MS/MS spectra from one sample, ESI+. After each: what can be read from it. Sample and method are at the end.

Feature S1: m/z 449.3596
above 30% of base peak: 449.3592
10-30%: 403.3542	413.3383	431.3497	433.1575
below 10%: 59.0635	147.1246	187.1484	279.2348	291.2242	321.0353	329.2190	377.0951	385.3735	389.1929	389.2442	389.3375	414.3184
Neutral losses: 2 H2O to 413.3383, CH2O2 to 403.3542, C2H4O2 to 389.3375. Small ions: 147.1246 C5H15N4O+. It comes off at 2.1 min.

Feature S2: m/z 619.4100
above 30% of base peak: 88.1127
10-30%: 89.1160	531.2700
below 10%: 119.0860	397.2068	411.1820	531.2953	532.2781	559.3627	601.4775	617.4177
Small ions: 119.0860 C9H11+, 88.1127 C5H14N+. It comes off at 2.2 min.

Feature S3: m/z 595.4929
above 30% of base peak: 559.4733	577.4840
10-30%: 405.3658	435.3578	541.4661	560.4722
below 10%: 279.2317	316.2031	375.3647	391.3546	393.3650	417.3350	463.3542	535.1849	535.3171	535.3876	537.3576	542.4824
Tentative composition C36H67O6+. A better scan would help confirm this. It comes off at 2.2 min.
Fragment ions: m/z 577.4840 C36H65O5+ loss of H2O; m/z 559.4733 C36H63O4+ loss of 2 H2O; m/z 391.3546 C26H47O2+; m/z 279.2317 C18H31O2+

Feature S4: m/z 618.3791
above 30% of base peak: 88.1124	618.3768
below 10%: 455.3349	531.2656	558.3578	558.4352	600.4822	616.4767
Ranked ion formulas (unconfirmed): C38H52NO6+ (56% of fragment height). Small ions: 88.1124 C5H14N+. It comes off at 2.2 min.

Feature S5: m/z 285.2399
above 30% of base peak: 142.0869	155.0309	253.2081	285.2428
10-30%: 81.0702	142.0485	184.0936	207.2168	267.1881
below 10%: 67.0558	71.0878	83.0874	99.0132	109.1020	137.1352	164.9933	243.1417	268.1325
Small ions: 81.0702 C6H9+. It comes off at 2.3 min.

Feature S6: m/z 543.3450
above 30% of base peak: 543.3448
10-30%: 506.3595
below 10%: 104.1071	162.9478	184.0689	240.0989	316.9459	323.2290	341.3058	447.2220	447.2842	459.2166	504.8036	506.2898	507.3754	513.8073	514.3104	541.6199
Small ions: 104.1071 C5H14NO+. Possible markers: 104.1071 (choline). It comes off at 2.3 min.

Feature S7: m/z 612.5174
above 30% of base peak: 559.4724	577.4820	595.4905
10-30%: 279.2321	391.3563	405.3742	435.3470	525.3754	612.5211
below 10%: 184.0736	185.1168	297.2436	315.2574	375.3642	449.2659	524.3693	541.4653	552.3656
Likely formula C36H66O6 ([M+NH4]+, ion C36H70NO6+). It comes off at 2.3 min.
Fragment ions: m/z 612.5211 C36H70NO6+ (precursor); m/z 595.4905 C36H67O6+ loss of NH3; m/z 577.4820 C36H65O5+ loss of H2O + NH3; m/z 559.4724 C36H63O4+ loss of 2 H2O + NH3; m/z 405.3742 C27H49O2+; m/z 391.3563 C26H47O2+; m/z 279.2321 C18H31O2+

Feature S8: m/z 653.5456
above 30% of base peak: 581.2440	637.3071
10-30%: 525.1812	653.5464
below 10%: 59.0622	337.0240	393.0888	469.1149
Composition C38H73N2O6+; not identified further. This ion alone may not settle the call. Some main peaks are unassigned, so the spectrum may be mixed. It comes off at 2.5 min.

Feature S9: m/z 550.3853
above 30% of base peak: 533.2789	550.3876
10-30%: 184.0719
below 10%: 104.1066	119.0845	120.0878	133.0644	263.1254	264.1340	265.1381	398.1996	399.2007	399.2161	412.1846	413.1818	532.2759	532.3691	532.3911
Composition C28H57NO7P+; not identified further. It comes off at 2.6 min.

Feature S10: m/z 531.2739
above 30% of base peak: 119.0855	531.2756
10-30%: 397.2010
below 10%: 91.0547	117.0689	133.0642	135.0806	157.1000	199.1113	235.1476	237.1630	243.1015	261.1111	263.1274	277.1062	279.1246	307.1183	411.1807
Tentative composition C33H39O6+. This ion alone may not settle the call. It comes off at 2.6 min.
Fragment ions: m/z 531.2756 C33H39O6+ (precursor); m/z 411.1807 C24H27O6+ loss of C9H12; m/z 397.2010 C24H29O5+ loss of C9H10O; m/z 307.1183 C16H19O6+; m/z 263.1274 C15H19O4+; m/z 235.1476 C18H19+; m/z 133.0642 C9H9O+; m/z 119.0855 C9H11+

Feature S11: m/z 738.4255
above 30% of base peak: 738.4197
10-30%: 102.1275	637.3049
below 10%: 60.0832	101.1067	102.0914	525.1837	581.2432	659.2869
Small ions: 102.1275 C6H16N+, 102.0914 C5H12NO+, 101.1067 C5H13N2+. It comes off at 2.6 min.

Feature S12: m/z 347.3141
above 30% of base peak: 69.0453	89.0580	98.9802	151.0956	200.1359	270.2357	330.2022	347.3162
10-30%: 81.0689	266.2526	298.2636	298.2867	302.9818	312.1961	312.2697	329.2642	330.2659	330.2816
Tentative composition C20H43O4+. A better scan would help confirm this. It comes off at 2.6 min.

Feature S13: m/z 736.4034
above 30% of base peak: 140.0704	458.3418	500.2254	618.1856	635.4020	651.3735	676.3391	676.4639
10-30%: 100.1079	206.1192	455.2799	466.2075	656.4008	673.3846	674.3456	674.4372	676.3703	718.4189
Small ions: 140.0704 C7H10NO2+. It comes off at 2.8 min.

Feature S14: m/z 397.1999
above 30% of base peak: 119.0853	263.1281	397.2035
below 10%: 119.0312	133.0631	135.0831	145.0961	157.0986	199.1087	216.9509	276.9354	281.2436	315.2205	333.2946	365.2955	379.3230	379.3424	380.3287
Small ions: 145.0961 C6H13N2O2+, 119.0853 C9H11+. It comes off at 2.8 min.

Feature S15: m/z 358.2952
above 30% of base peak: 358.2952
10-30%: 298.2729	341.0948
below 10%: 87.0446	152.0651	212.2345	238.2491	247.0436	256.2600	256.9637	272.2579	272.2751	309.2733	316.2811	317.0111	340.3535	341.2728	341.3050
Tentative composition C20H40NO4+. This spectrum alone may not be enough to confirm it. It comes off at 2.8 min.

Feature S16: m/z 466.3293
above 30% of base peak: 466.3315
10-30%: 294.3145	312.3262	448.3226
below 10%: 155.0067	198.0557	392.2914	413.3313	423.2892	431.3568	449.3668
Ranked ion formulas (unconfirmed): C30H44NO3+ (65% of fragment height). It comes off at 2.8 min.

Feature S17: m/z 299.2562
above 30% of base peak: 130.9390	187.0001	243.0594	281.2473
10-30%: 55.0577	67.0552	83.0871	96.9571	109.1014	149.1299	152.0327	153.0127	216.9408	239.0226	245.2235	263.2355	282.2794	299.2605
Neutral losses: 2 H2O to 263.2355, 3 H2O to 245.2235. It comes off at 2.8 min.

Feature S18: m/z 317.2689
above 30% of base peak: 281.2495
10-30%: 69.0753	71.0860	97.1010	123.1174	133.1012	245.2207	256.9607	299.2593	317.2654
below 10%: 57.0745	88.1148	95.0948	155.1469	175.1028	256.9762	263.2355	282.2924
Composition C18H37O4+; not identified further. A better scan would help confirm this. It comes off at 2.8 min.

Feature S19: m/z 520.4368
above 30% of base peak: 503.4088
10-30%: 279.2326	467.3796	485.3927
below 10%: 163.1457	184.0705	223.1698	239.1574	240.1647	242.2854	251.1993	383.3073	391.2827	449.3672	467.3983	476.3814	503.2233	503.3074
Ranked ion formulas (unconfirmed): C32H58NO4+ (42% of fragment height). If right, neutral C32H54O4, [M+NH4]+. Assuming C32H58NO4+: assigned ions: 503.4088 C32H55O4+, 391.2827 C24H39O4+, 279.2326 C18H31O2+, 251.1993 C16H27O2+, 223.1698 C14H23O2+. Neutral losses: NH3 to 503.4088. It comes off at 2.9 min.

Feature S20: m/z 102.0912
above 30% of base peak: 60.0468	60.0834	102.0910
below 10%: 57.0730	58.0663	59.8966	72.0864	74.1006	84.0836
Tentative composition C5H12NO+. It comes off at 2.9 min.

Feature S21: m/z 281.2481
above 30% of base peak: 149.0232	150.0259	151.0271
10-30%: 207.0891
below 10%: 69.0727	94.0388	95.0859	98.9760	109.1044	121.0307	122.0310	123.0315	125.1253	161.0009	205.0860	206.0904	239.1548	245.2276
Tentative composition C18H33O2+. This ion alone may not settle the call. Some main peaks are unassigned, so the spectrum may be mixed. It comes off at 2.9 min.

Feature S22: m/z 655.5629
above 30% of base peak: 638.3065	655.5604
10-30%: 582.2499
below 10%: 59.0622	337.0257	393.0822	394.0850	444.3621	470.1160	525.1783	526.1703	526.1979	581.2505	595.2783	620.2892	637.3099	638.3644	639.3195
Composition C38H75N2O6+; not identified further. This ion alone may not settle the call. It comes off at 2.9 min.

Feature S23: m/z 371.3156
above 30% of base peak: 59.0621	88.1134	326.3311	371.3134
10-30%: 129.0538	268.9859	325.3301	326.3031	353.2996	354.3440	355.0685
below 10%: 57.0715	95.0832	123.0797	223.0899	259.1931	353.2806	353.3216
Tentative composition C22H43O4+. This ion alone may not settle the call. It comes off at 2.9 min.

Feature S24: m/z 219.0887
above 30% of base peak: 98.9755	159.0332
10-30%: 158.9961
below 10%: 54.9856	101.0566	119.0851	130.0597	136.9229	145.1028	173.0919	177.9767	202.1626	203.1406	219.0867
Reads as metal adduct ion. It comes off at 3.0 min.

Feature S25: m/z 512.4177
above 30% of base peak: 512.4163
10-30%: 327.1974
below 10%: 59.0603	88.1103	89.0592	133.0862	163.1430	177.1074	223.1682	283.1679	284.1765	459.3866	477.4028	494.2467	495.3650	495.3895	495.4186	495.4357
Composition C26H58NO8+; not identified further. A better scan would help confirm this. It comes off at 3.0 min.

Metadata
This injection: method: QTOF positive mode; run type: pooled QC
Title: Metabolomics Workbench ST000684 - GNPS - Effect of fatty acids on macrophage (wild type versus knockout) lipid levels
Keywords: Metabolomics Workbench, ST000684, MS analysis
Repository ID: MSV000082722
